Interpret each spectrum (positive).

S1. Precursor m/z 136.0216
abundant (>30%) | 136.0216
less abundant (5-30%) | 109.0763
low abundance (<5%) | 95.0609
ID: Best ion formula, uncertain: C7H6NS+. A better scan would help confirm this. Observed at 9.4 min.

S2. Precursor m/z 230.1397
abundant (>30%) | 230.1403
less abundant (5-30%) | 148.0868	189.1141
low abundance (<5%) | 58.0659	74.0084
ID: Best ion formula, uncertain: C12H16N5+. Observed at 11.8 min.
Fragment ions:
- 58.0659 C3H8N+
- 148.0868 C8H10N3+ loss of C4H6N2
- 189.1141 C10H13N4+ loss of C2H3N
- 230.1403 C12H16N5+ precursor

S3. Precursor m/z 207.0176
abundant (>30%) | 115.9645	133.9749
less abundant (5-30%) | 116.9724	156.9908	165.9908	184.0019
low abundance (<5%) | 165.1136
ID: Likely inorganic or metal-containing ion. A better scan would help confirm this. Observed at 9.6 min.

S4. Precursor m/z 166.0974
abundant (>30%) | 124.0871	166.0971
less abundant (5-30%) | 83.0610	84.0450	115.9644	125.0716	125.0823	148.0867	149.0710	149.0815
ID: C8H12N3O+; most likely C8H11N3O as [M+H]+. No structure assigned. Observed at 11.7 min.
Candidates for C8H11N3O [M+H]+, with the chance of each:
- N-(2,5-dimethylpyrimidin-4-yl)acetamide, CC(=O)Nc1nc(C)ncc1C (in silico), p=0.09
- CC(=O)Nc1cnc(C)nc1C (in silico), p=0.04
- CC(=O)Nc1nc(C)cnc1C (in silico), p=0.04
- something else, p=0.83
Fragment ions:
- 83.0610 C4H7N2+ loss of C4H5NO
- 84.0450 C4H6NO+ loss of C4H6N2
- 124.0871 C6H10N3+ loss of C2H2O
- 125.0716 C6H9N2O+ loss of C2H3N
- 148.0867 C8H10N3+ loss of H2O
- 149.0710 C8H9N2O+ loss of NH3
- 166.0971 C8H12N3O+ precursor

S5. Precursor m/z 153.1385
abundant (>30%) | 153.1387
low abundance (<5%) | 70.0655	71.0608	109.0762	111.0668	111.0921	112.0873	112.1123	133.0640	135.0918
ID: Ion formula C9H17N2+; adduct and structure open. Observed at 11.8 min.

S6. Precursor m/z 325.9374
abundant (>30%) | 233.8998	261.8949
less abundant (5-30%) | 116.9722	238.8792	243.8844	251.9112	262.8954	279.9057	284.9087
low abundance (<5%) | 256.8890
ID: Likely inorganic or metal-containing ion. Observed at 9.7 min.

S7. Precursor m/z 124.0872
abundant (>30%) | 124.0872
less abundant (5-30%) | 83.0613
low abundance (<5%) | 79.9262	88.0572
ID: Ion formula C6H10N3+; adduct and structure open. A better scan would help confirm this. Observed at 11.2 min.

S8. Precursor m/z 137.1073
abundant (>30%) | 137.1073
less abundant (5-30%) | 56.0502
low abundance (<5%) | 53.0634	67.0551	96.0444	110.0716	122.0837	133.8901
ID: C8H13N2+; most likely C8H12N2 as [M+H]+. No structure assigned. Observed at 11.7 min.

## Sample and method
Source: Rattus norvegicus
Mass spectrometer: Q Exactive
Preparation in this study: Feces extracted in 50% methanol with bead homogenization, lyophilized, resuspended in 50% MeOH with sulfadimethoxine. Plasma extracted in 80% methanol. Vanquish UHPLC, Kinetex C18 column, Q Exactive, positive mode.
Latitude and longitude as deposited: 42.06 N, 87.67 W
Sleep: sleep deprivation
Extract: methanol-water methanol-water (4:1)
Treatment: control diet
Method: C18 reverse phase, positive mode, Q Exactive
Time: time point 4
Material: blood plasma
Strain: Sprague Dawley
Project: ONR Primary - Stool and Plasma
MassIVE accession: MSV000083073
